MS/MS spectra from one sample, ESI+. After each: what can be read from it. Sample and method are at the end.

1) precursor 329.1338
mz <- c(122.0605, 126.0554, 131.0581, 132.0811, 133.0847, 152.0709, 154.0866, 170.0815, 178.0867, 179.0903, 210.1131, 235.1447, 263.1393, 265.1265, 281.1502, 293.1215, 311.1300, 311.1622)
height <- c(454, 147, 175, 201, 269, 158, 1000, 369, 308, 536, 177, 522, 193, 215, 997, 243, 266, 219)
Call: Precursor loses C8H13NO5 to 126.0554. By mass alone: 154.0866 C8H12NO2+, 152.0709 C8H10NO2+, 132.0811 C9H10N+, 126.0554 C6H8NO2+, 122.0605 C7H8NO+. No confident formula. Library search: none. tR 353 s.

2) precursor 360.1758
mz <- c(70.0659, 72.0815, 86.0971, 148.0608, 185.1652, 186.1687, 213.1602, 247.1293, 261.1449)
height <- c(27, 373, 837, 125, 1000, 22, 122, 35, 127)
assignment <- c(NA, "C4H10N+", "C5H12N+", "C5H10NO4+", "C10H21N2O+", NA, "C11H21N2O2+", NA, "C11H21N2O5+ loss of C4H5NO2")
Call: Tentative composition C15H26N3O7+. Estimated probability 0.50. tR 354 s.

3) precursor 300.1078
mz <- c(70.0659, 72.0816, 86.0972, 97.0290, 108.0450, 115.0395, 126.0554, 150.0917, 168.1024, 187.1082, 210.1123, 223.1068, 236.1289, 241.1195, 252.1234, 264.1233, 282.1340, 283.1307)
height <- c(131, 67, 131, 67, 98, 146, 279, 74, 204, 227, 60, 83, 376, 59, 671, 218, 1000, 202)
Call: C13H18NO7+; most likely C13H17NO7 as [M+H]+. No structure assigned. tR 353 s.

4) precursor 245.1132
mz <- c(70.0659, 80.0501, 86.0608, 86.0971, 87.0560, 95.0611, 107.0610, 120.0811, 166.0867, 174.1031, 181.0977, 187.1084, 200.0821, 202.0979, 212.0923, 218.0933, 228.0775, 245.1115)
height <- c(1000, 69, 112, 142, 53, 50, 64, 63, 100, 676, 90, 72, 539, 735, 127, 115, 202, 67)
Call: C10H17N2O5+; most likely C10H16N2O5 as [M+H]+. No structure assigned. Some main peaks are unassigned, so the spectrum may be mixed. tR 352 s.

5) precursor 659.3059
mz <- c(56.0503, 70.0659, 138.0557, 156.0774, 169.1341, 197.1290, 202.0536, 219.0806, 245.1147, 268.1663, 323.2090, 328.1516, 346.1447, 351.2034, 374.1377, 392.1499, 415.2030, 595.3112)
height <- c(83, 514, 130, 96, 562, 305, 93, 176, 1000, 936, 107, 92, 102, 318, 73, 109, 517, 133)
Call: By mass alone: 169.1341 C9H17N2O+, 156.0774 C6H10N3O2+, 138.0557 C7H8NO2+, 70.0659 C4H8N+, 56.0503 C3H6N+. No confident formula. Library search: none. tR 353 s.

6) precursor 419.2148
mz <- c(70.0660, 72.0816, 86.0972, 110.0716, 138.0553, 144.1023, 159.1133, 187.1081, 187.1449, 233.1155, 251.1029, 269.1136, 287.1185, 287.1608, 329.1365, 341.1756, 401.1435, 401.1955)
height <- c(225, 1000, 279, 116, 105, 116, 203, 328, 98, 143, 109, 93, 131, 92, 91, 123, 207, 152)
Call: By mass alone: 159.1133 C7H15N2O2+, 144.1023 C7H14NO2+, 138.0553 C7H8NO2+, 110.0716 C5H8N3+, 86.0972 C5H12N+, 72.0816 C4H10N+, 70.0660 C4H8N+. No confident formula. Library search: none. tR 353 s.

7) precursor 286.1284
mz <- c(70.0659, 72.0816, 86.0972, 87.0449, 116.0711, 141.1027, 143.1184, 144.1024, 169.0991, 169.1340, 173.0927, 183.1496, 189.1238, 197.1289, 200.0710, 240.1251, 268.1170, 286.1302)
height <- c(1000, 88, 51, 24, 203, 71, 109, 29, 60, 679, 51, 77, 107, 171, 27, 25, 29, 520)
assignment <- c("C4H8N+", "C4H10N+", "C5H12N+", NA, "C5H10NO2+", NA, NA, NA, NA, NA, NA, NA, NA, NA, NA, NA, NA, "C13H20NO6+ precursor")
Call: Tentative composition C13H20NO6+. The call may need more than this one scan. Estimated probability 0.63. tR 354 s.

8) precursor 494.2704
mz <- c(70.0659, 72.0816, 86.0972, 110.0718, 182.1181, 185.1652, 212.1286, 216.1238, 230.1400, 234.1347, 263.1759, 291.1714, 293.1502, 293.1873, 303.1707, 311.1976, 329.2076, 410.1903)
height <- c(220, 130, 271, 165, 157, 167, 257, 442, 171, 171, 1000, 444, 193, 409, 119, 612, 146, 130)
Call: By mass alone: 110.0718 C5H8N3+, 86.0972 C5H12N+, 72.0816 C4H10N+, 70.0659 C4H8N+. No confident formula. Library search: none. tR 352 s.

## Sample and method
Source given for the study: cereal vinegar sediment (food)
Acquired on: Q Exactive HF-X
Study design: Untargeted LC-MS/MS profiling of the metabolite composition of cereal vinegar sediment, a precipitate from traditional grain vinegar. Runs are replicate extracts of the same sediment in positive mode; the hepatoprotective mouse study is not part of these runs.
Preparation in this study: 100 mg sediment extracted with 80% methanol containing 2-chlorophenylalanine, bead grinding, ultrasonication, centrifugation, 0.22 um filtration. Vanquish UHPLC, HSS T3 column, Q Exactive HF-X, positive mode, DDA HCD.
Method: positive mode, HSS T3, Q Exactive HF-X
Extract: 80% methanol
Material: cereal vinegar sediment
Project: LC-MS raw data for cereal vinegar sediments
Keywords: cereal vinegar sediment, LC-MS
Accession: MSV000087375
